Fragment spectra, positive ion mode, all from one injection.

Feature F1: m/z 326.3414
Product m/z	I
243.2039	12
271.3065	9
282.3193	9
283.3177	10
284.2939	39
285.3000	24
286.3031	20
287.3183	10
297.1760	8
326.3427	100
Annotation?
Mass differences fit C3H6 to 284.2939. Ion formula probably C21H44NO+. Observed at 8.4 min.

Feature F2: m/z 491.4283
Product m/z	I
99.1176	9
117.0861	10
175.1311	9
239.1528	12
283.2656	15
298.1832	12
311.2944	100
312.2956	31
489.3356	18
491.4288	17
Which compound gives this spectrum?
Ion formula probably C28H59O6+. This scan alone may not settle the call. Some main peaks are unassigned, so the spectrum may be mixed. Observed at 8.4 min.

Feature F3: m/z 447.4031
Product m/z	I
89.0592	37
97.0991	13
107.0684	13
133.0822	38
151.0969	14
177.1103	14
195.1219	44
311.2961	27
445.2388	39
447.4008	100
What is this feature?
Assigned ions: 195.1219 C8H19O5+, 151.0969 C6H15O4+. Ion formula probably C26H55O5+. Observed at 8.5 min.

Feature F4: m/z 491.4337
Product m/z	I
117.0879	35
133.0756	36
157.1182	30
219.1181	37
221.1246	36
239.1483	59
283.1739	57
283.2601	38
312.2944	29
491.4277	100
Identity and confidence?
Ion formula probably C28H59O6+. This scan alone may not settle the call. Some main peaks are unassigned, so the spectrum may be mixed. Observed at 8.5 min.

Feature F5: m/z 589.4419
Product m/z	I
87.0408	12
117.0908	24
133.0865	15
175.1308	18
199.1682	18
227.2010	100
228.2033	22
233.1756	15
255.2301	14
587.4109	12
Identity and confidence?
Ion formula probably C36H61O6+. This scan alone may not settle the call. Estimated probability 0.52. Observed at 8.5 min.

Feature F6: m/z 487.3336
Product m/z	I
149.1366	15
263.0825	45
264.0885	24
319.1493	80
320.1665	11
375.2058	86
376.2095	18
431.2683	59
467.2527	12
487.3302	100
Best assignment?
Mass differences fit C4H8 to 431.2683. Composition C30H48O3P+; not identified further. This scan alone may not settle the call. Observed at 8.5 min.

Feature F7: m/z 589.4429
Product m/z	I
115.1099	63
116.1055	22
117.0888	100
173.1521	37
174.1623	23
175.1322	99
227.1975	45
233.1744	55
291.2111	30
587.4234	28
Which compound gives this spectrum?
Ion formula probably C36H61O6+. This scan alone may not settle the call. Observed at 8.5 min.

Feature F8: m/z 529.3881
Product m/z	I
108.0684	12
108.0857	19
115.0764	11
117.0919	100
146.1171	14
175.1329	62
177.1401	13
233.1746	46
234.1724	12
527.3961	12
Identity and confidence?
Ion formula probably C33H53O5+. This scan alone may not settle the call. Observed at 8.6 min.

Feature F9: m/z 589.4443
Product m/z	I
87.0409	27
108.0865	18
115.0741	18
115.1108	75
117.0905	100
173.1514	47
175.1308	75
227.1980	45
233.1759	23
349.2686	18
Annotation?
Ion formula probably C36H61O6+. This scan alone may not settle the call. Observed at 8.6 min.

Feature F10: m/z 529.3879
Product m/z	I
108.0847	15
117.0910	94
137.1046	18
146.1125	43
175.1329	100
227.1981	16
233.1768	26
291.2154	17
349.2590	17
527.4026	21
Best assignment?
Ion formula probably C33H53O5+. This scan alone may not settle the call. Estimated probability 0.81. Observed at 8.6 min.

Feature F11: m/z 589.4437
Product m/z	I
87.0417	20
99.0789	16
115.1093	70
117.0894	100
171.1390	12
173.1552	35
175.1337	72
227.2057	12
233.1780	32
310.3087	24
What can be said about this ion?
Ion formula probably C36H61O6+. This scan alone may not settle the call. Some main peaks are unassigned, so the spectrum may be mixed. Observed at 8.6 min.

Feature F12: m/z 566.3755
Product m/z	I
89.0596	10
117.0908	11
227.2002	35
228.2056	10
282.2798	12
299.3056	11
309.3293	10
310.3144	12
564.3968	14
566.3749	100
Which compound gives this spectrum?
Small ions: 89.0596 C4H9O2+. Possible markers: 89.0596 (polyethylene glycol unit). Observed at 8.6 min.

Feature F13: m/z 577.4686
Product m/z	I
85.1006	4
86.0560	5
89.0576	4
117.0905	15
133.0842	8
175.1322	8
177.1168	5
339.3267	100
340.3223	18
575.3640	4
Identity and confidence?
Ion formula probably C32H65O8+. This scan alone may not settle the call. Estimated probability 0.81. Observed at 8.6 min.
Possible structures for C32H64O8 [M+H]+ (probability): CCCCCCCCCCCCCCCCCC(=O)OCCCCOCCOCCOCCOCCOCCO, p=0.10; CCCCCCCCC=CCCCCCCCCOCCOCCOCCOCCOCCOCCOCCO, p=0.03; other, p=0.87

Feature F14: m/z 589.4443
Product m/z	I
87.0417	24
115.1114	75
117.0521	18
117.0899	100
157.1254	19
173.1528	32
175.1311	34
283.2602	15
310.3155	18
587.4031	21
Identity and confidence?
Ion formula probably C36H61O6+. This scan alone may not settle the call. Estimated probability 0.73. Observed at 8.6 min.

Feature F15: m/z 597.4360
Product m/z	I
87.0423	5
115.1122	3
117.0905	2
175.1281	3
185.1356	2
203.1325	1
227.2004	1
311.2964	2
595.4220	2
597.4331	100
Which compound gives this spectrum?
Ion formula probably C32H62NaO8+. Another ion of the same compound would help confirm this. Observed at 8.6 min.

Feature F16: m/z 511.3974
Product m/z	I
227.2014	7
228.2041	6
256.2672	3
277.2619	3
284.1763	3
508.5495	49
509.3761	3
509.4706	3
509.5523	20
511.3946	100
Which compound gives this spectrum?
Ion formula probably C28H56NaO6+. This scan alone may not settle the call. Observed at 8.7 min.

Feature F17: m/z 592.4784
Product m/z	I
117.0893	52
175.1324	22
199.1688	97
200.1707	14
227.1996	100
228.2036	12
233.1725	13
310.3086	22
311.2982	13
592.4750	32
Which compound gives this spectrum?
Ion formula probably C32H66NO8+. Another ion of the same compound would help confirm this. Estimated probability 0.77. Observed at 8.7 min.

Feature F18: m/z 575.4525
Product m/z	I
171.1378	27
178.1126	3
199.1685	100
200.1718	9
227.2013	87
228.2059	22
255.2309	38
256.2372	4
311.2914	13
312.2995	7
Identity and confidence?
Main product ions: 255.2309 C16H31O2+, 227.2013 C14H27O2+, 199.1685 C12H23O2+. Ion formula probably C32H63O8+. Estimated probability 0.64. Observed at 8.7 min.
Possible structures for C32H62O8 [M+H]+ (probability): CCCCCCCCCCCCCC(=O)OCCOCCOCCOCCOCCOC(=O)CCCCCCC (in silico), p=0.16; other, p=0.84

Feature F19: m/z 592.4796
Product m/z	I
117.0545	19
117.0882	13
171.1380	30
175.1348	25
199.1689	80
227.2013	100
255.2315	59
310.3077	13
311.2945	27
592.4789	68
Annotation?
Ion formula probably C32H66NO8+. This scan alone may not settle the call. Estimated probability 0.78. Observed at 8.7 min.

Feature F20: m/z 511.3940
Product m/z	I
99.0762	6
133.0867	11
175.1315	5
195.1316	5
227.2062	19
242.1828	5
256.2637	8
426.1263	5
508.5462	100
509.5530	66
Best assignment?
Ion formula probably C28H56NaO6+. This scan alone may not settle the call. Some main peaks are unassigned, so the spectrum may be mixed. Observed at 8.7 min.

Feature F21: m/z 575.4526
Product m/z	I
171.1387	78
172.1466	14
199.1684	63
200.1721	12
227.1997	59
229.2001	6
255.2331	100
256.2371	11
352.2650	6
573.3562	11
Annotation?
Composition C32H63O8+; not identified further. This scan alone may not settle the call. Observed at 8.7 min.

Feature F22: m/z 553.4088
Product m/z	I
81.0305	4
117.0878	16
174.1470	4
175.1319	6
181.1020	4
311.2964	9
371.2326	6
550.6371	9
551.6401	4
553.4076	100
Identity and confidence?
Ion formula probably C30H58NaO7+. Another ion of the same compound would help confirm this. Observed at 8.7 min.

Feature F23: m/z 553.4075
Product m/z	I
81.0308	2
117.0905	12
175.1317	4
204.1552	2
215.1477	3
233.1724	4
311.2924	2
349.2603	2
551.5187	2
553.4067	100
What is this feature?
Ion formula probably C30H58NaO7+. Another ion of the same compound would help confirm this. Estimated probability 0.87. Observed at 8.7 min.

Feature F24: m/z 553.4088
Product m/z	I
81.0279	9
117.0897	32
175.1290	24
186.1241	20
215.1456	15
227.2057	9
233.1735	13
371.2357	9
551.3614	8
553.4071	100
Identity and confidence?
Ion formula probably C30H58NaO7+. Another ion of the same compound would help confirm this. Observed at 8.8 min.

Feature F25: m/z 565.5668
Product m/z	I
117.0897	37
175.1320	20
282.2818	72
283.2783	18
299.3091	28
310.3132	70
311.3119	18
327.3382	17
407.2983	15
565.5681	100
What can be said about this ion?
Ion formula probably C36H73N2O2+. Observed at 8.8 min.

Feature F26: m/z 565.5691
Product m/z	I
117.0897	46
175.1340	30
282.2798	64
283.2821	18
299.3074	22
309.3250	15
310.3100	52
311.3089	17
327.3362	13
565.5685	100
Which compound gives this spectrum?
Fragment formulas: 310.3100 C20H40NO+, 282.2798 C18H36NO+, 117.0897 C6H13O2+. [M+H]+ of C36H72N2O2; probably N-[2-(hexadecanoylamino)ethyl]octadecanamide, CCCCCCCCCCCCCCCCCC(=O)NCCNC(=O)CCCCCCCCCCCCCCC or a near isomer. Class: Fatty Acyls. Estimated probability 0.75. Observed at 8.9 min.
Possible structures for C36H72N2O2 [M+H]+ (probability): N-[2-(hexadecanoylamino)ethyl]octadecanamide, CCCCCCCCCCCCCCCCCC(=O)NCCNC(=O)CCCCCCCCCCCCCCC, p=0.75; other, p=0.25

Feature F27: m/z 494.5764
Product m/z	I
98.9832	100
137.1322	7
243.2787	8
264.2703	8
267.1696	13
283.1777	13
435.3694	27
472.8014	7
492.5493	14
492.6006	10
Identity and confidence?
Small ions: 137.1322 C10H17+. Observed at 8.9 min.

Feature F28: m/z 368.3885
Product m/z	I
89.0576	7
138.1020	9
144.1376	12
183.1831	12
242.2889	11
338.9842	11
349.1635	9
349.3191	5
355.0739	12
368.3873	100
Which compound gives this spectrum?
Composition C24H50NO+; not identified further. Observed at 8.9 min.

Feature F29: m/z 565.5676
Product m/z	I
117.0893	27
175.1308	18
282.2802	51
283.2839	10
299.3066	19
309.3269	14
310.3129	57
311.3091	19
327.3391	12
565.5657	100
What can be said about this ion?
Composition C36H73N2O2+; not identified further. This scan alone may not settle the call. Observed at 8.9 min.

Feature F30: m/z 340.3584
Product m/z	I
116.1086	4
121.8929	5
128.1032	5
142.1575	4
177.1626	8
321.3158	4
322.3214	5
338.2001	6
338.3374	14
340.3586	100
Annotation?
Ion formula probably C22H46NO+. This scan alone may not settle the call. Observed at 8.9 min.

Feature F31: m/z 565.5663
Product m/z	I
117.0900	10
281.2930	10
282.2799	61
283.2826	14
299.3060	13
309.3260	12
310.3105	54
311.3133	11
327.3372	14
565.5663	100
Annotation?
Fragment formulas: 327.3372 C20H43N2O+, 310.3105 C20H40NO+, 309.3260 C20H41N2+, 299.3060 C18H39N2O+, 282.2799 C18H36NO+, 281.2930 C18H37N2+. [M+H]+ of C36H72N2O2; probably N-[2-(hexadecanoylamino)ethyl]octadecanamide, CCCCCCCCCCCCCCCCCC(=O)NCCNC(=O)CCCCCCCCCCCCCCC or a near isomer. Estimated probability 0.72. Observed at 8.9 min.
Possible structures for C36H72N2O2 [M+H]+ (probability): N-[2-(hexadecanoylamino)ethyl]octadecanamide, CCCCCCCCCCCCCCCCCC(=O)NCCNC(=O)CCCCCCCCCCCCCCC, p=0.72; other, p=0.28

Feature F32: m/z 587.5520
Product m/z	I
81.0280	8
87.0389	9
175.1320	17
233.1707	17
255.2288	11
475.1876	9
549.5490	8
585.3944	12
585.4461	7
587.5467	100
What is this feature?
Ion formula probably C36H72N2NaO2+. Another ion of the same compound would help confirm this. Observed at 8.9 min.

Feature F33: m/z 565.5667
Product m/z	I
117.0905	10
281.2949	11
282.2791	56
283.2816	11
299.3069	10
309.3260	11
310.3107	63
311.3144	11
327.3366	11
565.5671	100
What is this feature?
Main product ions: 310.3107 C20H40NO+, 309.3260 C20H41N2+, 282.2791 C18H36NO+, 281.2949 C18H37N2+. [M+H]+ of C36H72N2O2; probably N-[2-(hexadecanoylamino)ethyl]octadecanamide, CCCCCCCCCCCCCCCCCC(=O)NCCNC(=O)CCCCCCCCCCCCCCC or a near isomer. Estimated probability 0.72. Observed at 9.0 min.
Possible structures for C36H72N2O2 [M+H]+ (probability): N-[2-(hexadecanoylamino)ethyl]octadecanamide, CCCCCCCCCCCCCCCCCC(=O)NCCNC(=O)CCCCCCCCCCCCCCC, p=0.72; other, p=0.28

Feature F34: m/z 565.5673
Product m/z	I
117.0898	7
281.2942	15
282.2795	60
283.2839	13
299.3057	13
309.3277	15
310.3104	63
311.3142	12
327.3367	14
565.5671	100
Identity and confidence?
Fragments: 327.3367 C20H43N2O+, 310.3104 C20H40NO+, 309.3277 C20H41N2+, 299.3057 C18H39N2O+, 282.2795 C18H36NO+, 281.2942 C18H37N2+. [M+H]+ of C36H72N2O2; probably N-[2-(hexadecanoylamino)ethyl]octadecanamide, CCCCCCCCCCCCCCCCCC(=O)NCCNC(=O)CCCCCCCCCCCCCCC or a near isomer. Class: Fatty Acyls. Estimated probability 0.73. Observed at 9.0 min.
Possible structures for C36H72N2O2 [M+H]+ (probability): N-[2-(hexadecanoylamino)ethyl]octadecanamide, CCCCCCCCCCCCCCCCCC(=O)NCCNC(=O)CCCCCCCCCCCCCCC, p=0.73; other, p=0.27

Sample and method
Source: Homo sapiens
Instrument: maXis
Study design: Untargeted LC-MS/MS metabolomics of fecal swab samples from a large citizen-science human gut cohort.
Material: feces
Clinical group: healthy
Extract: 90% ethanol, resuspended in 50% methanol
Data set: AmericanGut3K dataset
Keywords: Fecal
Accession: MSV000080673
